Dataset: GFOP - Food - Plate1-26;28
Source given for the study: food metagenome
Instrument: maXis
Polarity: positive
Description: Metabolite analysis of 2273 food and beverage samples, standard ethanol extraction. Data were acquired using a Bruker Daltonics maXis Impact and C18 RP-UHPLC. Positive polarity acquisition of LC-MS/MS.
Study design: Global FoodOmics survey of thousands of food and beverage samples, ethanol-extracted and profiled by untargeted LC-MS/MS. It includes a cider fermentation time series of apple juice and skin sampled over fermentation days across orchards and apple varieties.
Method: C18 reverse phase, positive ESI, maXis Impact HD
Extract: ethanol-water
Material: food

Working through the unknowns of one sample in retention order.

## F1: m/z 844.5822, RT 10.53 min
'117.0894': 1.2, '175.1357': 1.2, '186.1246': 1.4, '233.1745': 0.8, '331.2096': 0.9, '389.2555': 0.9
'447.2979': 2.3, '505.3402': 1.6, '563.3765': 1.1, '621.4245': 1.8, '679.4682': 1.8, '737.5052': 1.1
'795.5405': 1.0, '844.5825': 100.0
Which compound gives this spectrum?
Ion formula probably C49H83NO8P+.
Annotated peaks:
175.1357 = C12H17N+•
233.1745 = C12H25O4+
389.2555 = C23H35NO4+•
447.2979 = C27H44O3P+
505.3402 = C30H50O4P+
621.4245 = C36H62O6P+
737.5052 = C42H74O8P+
844.5825 = precursor

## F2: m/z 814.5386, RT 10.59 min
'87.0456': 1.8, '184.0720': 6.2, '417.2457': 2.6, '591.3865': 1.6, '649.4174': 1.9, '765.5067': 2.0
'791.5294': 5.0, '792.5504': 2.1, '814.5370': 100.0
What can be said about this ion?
Ion formula probably C47H77NO8P+. A better scan would help confirm this.

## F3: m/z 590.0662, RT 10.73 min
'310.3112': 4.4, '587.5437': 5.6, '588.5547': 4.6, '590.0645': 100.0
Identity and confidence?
Reads as inorganic or metal-containing ion. A better scan would help confirm this. Estimated probability 0.78.

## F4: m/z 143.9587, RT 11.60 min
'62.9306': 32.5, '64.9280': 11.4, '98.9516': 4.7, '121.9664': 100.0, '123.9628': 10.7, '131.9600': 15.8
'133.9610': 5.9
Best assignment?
Reads as inorganic or metal-containing ion. Estimated probability 0.80.

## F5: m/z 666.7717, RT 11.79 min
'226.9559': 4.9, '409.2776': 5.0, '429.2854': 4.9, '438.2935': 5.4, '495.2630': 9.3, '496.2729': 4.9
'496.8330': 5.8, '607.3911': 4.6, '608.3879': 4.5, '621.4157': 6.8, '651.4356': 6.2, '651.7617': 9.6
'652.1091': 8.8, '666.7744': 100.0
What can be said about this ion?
Reads as inorganic or metal-containing ion. A better scan would help confirm this. Estimated probability 0.68.

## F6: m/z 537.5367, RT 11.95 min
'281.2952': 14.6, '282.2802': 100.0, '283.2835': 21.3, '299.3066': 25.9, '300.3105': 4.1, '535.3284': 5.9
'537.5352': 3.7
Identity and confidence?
Composition C34H69N2O2+; not identified further. A better scan would help confirm this.

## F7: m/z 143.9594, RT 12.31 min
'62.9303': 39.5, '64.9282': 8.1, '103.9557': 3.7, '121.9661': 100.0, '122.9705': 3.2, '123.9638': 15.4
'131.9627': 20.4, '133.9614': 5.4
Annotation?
Reads as inorganic or metal-containing ion. Estimated probability 0.80.

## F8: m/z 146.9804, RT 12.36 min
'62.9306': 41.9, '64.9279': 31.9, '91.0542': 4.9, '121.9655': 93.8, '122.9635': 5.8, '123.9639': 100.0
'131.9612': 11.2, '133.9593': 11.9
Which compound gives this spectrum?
Reads as inorganic or metal-containing ion. Estimated probability 0.80.

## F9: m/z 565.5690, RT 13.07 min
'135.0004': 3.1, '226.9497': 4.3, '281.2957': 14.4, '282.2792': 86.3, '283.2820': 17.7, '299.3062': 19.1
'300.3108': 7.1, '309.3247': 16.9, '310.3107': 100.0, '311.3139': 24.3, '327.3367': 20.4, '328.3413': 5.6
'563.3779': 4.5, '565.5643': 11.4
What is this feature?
Tentatively N-[2-(hexadecanoylamino)ethyl]octadecanamide, CCCCCCCCCCCCCCCCCC(=O)NCCNC(=O)CCCCCCCCCCCCCCC or a related isomer (C36H72N2O2, [M+H]+). Likely class: Fatty Acyls. Estimated probability 0.64.
Ranked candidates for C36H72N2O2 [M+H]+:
N-[2-(hexadecanoylamino)ethyl]octadecanamide, CCCCCCCCCCCCCCCCCC(=O)NCCNC(=O)CCCCCCCCCCCCCCC, p=0.64
other, p=0.36
Annotated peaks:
281.2957 = C18H37N2+
282.2792 = C18H36NO+
299.3062 = C18H39N2O+
309.3247 = C20H41N2+
310.3107 = C20H40NO+
327.3367 = C20H43N2O+
565.5643 = precursor

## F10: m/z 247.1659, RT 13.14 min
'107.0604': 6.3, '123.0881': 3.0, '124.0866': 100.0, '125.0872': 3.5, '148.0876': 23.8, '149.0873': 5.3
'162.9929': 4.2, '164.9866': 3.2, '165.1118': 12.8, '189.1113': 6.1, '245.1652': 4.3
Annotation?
Ion formula probably C12H19N6+. A better scan would help confirm this. Estimated probability 0.88.
Annotated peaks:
107.0604 = C6H7N2+
124.0866 = C6H10N3+
165.1118 = C8H13N4+ (C4H6N2 lost)

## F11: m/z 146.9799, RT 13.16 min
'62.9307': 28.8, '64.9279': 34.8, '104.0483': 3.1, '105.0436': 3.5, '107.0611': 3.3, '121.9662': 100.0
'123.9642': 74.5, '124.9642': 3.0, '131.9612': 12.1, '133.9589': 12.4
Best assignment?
Reads as inorganic or metal-containing ion. Estimated probability 0.80.

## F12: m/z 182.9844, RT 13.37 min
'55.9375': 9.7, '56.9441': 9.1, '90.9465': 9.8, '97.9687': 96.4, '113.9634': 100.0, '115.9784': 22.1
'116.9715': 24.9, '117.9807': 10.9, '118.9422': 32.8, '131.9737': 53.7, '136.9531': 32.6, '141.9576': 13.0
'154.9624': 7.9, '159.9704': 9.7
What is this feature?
Reads as inorganic or metal-containing ion. Estimated probability 0.80.
